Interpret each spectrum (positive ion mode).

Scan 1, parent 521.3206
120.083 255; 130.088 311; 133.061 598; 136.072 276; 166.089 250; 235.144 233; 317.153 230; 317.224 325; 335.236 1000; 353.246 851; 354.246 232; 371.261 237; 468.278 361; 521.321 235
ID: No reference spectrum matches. No confident formula. By mass alone: 130.088 C6H12NO2+. Elutes at 331 s.

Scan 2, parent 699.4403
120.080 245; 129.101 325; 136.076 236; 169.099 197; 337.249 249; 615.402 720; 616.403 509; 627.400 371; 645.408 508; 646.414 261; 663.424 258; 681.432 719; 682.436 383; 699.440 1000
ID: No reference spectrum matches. No confident formula. Precursor loses H2O to 681.432, 3 H2O to 645.408. Elutes at 333 s.

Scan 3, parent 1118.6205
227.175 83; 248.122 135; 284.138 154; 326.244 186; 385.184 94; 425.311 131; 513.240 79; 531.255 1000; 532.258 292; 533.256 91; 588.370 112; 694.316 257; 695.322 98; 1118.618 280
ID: Ion formula probably C56H84N11O13+. Much of the strong signal is not assigned to this ion. Elutes at 324 s.

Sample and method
Listed for the study as a whole: Homo sapiens, Rattus norvegicus
Instrument: maXis
Preparation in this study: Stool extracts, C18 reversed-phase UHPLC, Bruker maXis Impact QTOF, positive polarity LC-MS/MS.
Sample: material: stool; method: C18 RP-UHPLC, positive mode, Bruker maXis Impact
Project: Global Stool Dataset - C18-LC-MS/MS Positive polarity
